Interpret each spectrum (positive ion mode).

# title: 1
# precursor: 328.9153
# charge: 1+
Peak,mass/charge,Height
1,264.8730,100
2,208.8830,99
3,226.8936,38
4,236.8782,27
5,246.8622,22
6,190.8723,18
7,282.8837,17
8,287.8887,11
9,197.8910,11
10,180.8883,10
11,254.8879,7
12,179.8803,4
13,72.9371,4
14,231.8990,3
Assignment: Likely inorganic or metal-containing ion. It comes off at 130 s.

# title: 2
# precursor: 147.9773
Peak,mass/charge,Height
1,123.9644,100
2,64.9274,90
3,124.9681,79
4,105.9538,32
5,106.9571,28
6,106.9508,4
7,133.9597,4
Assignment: Likely inorganic or metal-containing ion. It comes off at 131 s.

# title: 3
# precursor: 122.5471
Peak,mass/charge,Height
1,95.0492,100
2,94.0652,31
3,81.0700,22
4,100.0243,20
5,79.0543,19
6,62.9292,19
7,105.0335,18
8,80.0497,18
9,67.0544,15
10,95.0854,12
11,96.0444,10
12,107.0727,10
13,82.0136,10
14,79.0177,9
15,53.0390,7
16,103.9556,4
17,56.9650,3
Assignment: No formula scored well. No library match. It comes off at 132 s.

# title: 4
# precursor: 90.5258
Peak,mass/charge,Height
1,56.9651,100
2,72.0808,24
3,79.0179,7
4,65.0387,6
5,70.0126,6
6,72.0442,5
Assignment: No formula scored well. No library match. It comes off at 132 s.

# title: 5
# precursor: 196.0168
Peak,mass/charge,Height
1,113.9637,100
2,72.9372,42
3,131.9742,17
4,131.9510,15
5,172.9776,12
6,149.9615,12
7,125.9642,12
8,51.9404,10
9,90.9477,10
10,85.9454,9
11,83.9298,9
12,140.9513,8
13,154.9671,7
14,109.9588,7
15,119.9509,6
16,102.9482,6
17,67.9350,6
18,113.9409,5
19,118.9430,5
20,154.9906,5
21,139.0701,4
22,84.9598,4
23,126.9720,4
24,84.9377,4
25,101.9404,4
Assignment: Likely inorganic or metal-containing ion. It comes off at 133 s.

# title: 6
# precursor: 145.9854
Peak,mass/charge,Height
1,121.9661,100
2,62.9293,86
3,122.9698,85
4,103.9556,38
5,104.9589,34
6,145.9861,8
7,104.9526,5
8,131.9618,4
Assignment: Likely inorganic or metal-containing ion. It comes off at 133 s.

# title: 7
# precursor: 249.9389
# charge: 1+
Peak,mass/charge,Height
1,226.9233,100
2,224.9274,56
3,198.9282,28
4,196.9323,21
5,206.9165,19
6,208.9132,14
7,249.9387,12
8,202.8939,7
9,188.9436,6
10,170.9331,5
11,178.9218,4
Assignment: Likely inorganic or metal-containing ion. It comes off at 134 s.

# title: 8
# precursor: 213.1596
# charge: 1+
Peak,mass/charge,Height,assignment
1,88.0757,100,C4H10NO+
2,213.1605,53,precursor
3,127.9693,37,
4,162.9926,22,
5,55.0546,19,C4H7+
6,69.0449,18,C3H5N2+
7,83.0855,17,C6H11+
8,95.0856,15,C7H11+
9,171.9595,14,
10,69.0701,14,C5H9+
11,67.0543,14,C5H7+
12,195.1378,12,
13,81.0699,12,C6H9+
14,57.0701,11,C4H9+
15,70.0652,10,C4H8N+
16,107.0856,10,C8H11+
17,93.0700,10,C7H9+
18,114.0552,9,C5H8NO2+ (C6H13N lost)
19,85.9587,8,
20,71.0492,8,C4H7O+
21,135.1173,8,C10H15+ (CH6N2O2 lost)
22,177.1641,7,
23,97.0649,7,C6H9O+
24,109.1011,7,C8H13+
25,121.1011,7,C9H13+ (C2H8N2O2 lost)
26,85.0648,4,C5H9O+
27,189.9698,4,
28,121.0074,4,
Assignment: C11H21N2O2+; most likely C11H20N2O2 as [M+H]+. No structure assigned. It comes off at 136 s.

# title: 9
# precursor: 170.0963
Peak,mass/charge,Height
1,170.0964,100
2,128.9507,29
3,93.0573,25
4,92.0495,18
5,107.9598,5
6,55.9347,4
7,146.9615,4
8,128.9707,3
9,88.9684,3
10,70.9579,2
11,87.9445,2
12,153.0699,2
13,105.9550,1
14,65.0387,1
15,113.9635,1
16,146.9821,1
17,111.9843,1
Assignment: The ion is C12H12N+. It comes off at 137 s.

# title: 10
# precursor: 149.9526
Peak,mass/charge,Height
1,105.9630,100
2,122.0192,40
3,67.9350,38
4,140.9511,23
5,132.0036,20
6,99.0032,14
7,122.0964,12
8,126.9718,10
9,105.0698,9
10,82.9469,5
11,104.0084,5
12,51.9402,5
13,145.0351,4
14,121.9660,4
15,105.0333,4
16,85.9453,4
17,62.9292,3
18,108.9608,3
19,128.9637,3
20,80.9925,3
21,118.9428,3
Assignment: Likely inorganic or metal-containing ion. It comes off at 137 s.

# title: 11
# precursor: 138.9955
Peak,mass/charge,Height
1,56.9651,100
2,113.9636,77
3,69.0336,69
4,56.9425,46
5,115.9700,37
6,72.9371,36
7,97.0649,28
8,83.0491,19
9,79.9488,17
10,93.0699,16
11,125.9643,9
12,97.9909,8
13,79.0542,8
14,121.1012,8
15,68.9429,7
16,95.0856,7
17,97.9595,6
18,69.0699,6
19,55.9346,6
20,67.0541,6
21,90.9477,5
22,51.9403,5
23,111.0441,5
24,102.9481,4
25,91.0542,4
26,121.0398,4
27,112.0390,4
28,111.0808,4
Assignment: No formula scored well. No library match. It comes off at 138 s.

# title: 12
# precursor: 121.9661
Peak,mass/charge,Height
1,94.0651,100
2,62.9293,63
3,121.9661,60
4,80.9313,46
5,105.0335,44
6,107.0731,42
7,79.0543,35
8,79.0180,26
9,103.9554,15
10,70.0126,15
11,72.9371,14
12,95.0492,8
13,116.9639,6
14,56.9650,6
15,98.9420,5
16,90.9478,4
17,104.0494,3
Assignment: Losses from the precursor: H2O to 103.9554. No formula scored well. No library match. It comes off at 138 s.

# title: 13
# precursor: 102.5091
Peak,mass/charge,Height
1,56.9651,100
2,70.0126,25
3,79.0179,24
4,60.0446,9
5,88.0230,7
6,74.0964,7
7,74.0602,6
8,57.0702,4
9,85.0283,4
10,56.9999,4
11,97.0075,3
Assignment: No formula scored well. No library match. It comes off at 140 s.

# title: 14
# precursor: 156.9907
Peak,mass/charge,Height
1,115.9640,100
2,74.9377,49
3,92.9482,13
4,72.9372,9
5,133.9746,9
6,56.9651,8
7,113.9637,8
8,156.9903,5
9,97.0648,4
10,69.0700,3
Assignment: Likely inorganic or metal-containing ion. It comes off at 140 s.

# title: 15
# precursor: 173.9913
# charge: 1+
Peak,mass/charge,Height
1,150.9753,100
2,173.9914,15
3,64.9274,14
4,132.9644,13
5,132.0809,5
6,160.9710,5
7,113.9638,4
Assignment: Likely inorganic or metal-containing ion. It comes off at 141 s.

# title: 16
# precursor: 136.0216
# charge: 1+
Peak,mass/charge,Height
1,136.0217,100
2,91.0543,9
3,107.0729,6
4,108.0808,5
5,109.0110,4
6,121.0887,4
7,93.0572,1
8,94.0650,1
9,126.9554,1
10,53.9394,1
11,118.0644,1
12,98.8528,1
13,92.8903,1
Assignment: Best ion formula, uncertain: C7H6NS+. This spectrum alone may not be enough to confirm it. It comes off at 142 s.

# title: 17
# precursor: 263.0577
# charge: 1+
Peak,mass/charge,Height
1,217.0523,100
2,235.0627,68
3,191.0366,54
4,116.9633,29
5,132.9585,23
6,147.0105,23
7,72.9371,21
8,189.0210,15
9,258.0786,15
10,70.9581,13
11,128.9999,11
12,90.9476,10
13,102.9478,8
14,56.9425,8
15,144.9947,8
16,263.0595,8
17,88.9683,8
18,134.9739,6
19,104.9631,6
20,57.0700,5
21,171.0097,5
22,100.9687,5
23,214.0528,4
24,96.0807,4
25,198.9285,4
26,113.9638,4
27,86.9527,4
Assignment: Likely iron adduct ion: FeC9H19O5+. It comes off at 143 s.

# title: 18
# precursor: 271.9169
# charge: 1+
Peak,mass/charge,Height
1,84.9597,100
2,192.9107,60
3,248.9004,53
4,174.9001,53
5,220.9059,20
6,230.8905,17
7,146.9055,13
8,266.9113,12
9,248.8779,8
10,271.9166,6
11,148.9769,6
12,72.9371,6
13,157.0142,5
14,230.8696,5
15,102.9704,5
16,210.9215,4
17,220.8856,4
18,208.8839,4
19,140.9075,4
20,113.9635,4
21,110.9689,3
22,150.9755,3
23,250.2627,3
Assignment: Likely inorganic or metal-containing ion. It comes off at 143 s.

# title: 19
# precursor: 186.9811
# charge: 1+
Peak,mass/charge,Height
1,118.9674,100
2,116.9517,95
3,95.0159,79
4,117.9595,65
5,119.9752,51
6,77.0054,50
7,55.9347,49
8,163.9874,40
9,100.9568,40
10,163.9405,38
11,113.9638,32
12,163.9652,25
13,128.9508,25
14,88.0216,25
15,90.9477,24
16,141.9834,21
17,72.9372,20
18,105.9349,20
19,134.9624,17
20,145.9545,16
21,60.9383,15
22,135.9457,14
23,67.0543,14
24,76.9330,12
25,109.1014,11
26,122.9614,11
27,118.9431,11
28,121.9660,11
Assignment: No formula scored well. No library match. It comes off at 144 s.

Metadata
Instrument: Q Exactive
Study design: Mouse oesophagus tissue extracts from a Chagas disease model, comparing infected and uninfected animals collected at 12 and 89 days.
Sample metadata: run type: blank; method: Q Exactive, positive mode, ddMS2
Dataset: Mice GIMap Oesophagus Positive
MassIVE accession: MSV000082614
